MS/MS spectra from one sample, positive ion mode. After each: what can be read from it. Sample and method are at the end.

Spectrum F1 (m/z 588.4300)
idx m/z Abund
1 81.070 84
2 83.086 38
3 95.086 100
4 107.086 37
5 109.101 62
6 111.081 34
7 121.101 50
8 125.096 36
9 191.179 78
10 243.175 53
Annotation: Formula candidates: C32H62NO6S+, score 0.66. Assuming C32H62NO6S+: assigned ions: 243.175 C17H23O+, 191.179 C14H23+, 111.081 C7H11O+, 109.101 C8H13+, 107.086 C8H11+, 95.086 C7H11+, 83.086 C6H11+, 81.070 C6H9+. Elutes at 5.8 min.

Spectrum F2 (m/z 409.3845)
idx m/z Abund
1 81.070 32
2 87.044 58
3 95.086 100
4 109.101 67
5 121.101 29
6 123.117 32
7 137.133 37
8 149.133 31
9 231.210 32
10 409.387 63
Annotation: Fragments with one fitting formula: 149.133 C11H17+, 137.133 C10H17+, 123.117 C9H15+, 109.101 C8H13+, 95.086 C7H11+, 87.044 C4H7O2+, 81.070 C6H9+. Elutes at 6.6 min.

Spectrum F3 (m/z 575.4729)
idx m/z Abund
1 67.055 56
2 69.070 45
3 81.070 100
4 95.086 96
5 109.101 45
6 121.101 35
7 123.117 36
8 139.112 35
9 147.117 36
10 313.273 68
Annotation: Fragments with one fitting formula: 147.117 C11H15+, 123.117 C9H15+, 109.101 C8H13+, 95.086 C7H11+, 81.070 C6H9+, 69.070 C5H9+, 67.055 C5H7+. Formula candidates: C30H63N4O6+, score 0.20. Elutes at 5.7 min.

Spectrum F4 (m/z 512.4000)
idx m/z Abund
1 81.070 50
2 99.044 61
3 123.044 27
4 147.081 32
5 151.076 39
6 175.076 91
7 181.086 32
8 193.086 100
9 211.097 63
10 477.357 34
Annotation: Fragments with one fitting formula: 81.070 C6H9+. Elutes at 6.0 min.

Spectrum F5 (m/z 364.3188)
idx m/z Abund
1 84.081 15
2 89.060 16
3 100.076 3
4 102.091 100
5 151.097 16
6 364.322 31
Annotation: Ion formula probably C23H42NO2+. Confidence 0.78. Elutes at 5.7 min.
Peak formulas, by exact mass: 84.081 C5H10N+ | 102.091 C5H12NO+ | 364.322 C23H42NO2+ precursor

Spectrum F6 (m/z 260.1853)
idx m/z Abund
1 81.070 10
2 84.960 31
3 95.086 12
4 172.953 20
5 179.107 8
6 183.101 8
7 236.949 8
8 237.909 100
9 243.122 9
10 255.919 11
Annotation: Fragments with one fitting formula: 95.086 C7H11+, 81.070 C6H9+. Elutes at 8.3 min.

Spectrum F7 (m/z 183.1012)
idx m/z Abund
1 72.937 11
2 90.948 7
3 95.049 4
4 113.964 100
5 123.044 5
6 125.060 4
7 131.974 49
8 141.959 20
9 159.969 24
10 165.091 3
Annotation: Likely inorganic or metal-containing ion. Confidence 0.80. Elutes at 8.2 min.

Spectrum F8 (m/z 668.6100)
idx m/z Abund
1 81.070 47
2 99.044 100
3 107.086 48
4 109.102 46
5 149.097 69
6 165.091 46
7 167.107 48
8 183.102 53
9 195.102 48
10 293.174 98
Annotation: Fragments with one fitting formula: 109.102 C8H13+, 107.086 C8H11+, 81.070 C6H9+. Elutes at 7.1 min.

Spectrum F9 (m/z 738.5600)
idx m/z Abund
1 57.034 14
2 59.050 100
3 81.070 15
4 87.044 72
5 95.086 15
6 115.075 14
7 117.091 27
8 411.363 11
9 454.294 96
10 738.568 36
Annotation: Fragments with one fitting formula: 117.091 C6H13O2+, 95.086 C7H11+, 87.044 C4H7O2+, 81.070 C6H9+, 59.050 C3H7O+, 57.034 C3H5O+. Elutes at 7.2 min.

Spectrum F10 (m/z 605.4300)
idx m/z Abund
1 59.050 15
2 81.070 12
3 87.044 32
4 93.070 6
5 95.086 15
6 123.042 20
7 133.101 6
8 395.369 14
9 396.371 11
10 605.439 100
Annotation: Fragments with one fitting formula: 95.086 C7H11+, 93.070 C7H9+, 87.044 C4H7O2+, 81.070 C6H9+, 59.050 C3H7O+. Elutes at 6.7 min.

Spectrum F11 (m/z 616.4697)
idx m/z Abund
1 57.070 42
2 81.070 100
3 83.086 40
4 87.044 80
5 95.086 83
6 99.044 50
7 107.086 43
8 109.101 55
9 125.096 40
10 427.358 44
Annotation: Formula candidates: C34H67NO6P+, score 0.69. If right, neutral C34H66NO6P, [M+H]+. Assuming C34H67NO6P+: main product ions: 109.101 C8H13+, 107.086 C8H11+, 99.044 C5H7O2+, 95.086 C7H11+, 87.044 C4H7O2+, 83.086 C6H11+, 81.070 C6H9+, 57.070 C4H9+. Elutes at 6.0 min.

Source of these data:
Organism or sample type: Homo sapiens
Instrument: Q Exactive
Study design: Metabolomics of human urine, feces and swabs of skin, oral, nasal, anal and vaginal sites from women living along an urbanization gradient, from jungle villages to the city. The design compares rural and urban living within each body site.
Extract: ethanol-water (9:1)
Material: feces
Method: C18 positive ESI, Q Exactive
Clinical group: healthy
Data set: Amerindians UrbanizationGradient
Repository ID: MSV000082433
